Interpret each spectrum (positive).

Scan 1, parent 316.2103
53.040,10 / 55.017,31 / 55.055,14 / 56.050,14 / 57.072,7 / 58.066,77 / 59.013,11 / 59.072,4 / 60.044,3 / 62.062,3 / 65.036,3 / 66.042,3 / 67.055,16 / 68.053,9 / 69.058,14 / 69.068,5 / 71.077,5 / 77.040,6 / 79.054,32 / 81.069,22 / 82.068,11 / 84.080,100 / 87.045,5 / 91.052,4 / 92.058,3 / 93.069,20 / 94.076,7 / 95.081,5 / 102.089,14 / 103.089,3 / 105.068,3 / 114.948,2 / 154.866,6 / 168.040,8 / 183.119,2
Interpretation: Ion formula probably C16H30NO5+. Retention 58 s.
Peaks: 53.040 = C4H5+ | 55.017 = C3H3O+ | 55.055 = C4H7+ | 56.050 = C3H6N+ | 58.066 = C3H8N+ | 59.013 = C2H3O2+ | 67.055 = C5H7+ | 79.054 = C6H7+ | 81.069 = C6H9+ | 84.080 = C5H10N+ | 93.069 = C7H9+ | 102.089 = C5H12NO+

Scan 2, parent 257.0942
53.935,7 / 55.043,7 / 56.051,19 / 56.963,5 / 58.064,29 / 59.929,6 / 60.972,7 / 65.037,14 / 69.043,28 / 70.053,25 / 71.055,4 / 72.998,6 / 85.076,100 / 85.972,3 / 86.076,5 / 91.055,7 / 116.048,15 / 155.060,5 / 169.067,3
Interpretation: Formula candidates: C11H17N2O3S+ (67% of fragment height). Top candidate: [M+H]+ of C11H16N2O3S. Assuming C11H17N2O3S+: peaks explained: 155.060 C10H7N2+, 116.048 C8H6N+, 91.055 C7H7+, 85.076 C4H9N2+, 69.043 C3H5N2+, 65.037 C5H5+, 58.064 C3H8N+. Retention 56 s.

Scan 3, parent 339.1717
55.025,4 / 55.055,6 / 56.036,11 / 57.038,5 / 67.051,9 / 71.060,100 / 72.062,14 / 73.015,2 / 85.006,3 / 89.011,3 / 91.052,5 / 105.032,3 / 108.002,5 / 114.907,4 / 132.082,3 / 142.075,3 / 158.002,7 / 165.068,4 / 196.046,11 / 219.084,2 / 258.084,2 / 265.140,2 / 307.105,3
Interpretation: Fragments with one fitting formula: 71.060 C3H7N2+, 55.055 C4H7+. Retention 94 s.

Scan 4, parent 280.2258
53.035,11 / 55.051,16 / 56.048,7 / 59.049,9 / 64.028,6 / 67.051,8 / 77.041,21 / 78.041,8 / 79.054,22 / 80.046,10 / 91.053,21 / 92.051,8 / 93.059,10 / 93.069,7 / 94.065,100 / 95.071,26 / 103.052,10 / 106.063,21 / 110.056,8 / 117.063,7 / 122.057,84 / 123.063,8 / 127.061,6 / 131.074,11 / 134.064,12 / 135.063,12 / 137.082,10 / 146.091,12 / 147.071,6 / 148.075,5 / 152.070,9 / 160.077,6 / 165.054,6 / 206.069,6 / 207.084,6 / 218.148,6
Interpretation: Likely formula C17H29NO2 ([M+H]+, ion C17H30NO2+). Retention 89 s.
Peaks: 56.048 = C3H6N+ | 59.049 = C3H7O+ | 79.054 = C6H7+ | 91.053 = C7H7+ | 93.069 = C7H9+ | 94.065 = C6H8N+ | 106.063 = C7H8N+ | 148.075 = C9H10NO+ | 152.070 = C8H10NO2+
Candidates for C17H29NO2 [M+H]+, with the chance of each: 3-(ethoxymethyl)-4-octoxyaniline, CCCCCCCCOc1ccc(N)cc1COCC (0.14) | something else (0.86)

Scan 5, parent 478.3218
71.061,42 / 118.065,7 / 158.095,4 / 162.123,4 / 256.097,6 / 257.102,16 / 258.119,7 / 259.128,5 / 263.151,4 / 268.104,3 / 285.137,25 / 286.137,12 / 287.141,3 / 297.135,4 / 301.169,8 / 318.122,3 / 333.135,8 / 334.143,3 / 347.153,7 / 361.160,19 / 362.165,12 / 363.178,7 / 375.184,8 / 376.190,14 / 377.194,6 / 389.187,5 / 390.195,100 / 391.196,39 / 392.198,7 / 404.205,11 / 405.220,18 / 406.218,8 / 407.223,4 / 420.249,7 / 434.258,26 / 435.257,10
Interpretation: Ion formula C33H40N3+; adduct and structure open. This scan alone may not settle the call. Much of the strong signal is not assigned to this ion. Retention 179 s.

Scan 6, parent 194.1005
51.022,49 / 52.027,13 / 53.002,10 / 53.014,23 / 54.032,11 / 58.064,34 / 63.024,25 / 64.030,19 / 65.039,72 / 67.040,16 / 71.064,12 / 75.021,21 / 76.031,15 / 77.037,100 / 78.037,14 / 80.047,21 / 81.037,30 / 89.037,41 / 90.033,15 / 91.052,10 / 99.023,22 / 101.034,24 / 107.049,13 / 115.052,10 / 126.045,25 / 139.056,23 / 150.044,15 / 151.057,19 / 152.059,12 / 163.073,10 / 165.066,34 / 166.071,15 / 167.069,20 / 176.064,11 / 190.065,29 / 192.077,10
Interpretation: Formula candidates: C7H16NO5+ (43% of fragment height); C11H16NS+ (55% of fragment height). Fragments with one fitting formula: 65.039 C5H5+, 58.064 C3H8N+, 53.014 C2HN2+. Retention 90 s.

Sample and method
Source: Antarctic bacteria
Mass spectrometer: Agilent QTOF
Preparation in this study: In situ ethyl acetate extraction of 7-day cultures at 15 °C, dried, resuspended in methanol; 1 µL on Zorbax C8 RRHD column, water/acetonitrile gradient, Agilent QTOF MS/MS at 20 eV.
Medium: ISP4
Project: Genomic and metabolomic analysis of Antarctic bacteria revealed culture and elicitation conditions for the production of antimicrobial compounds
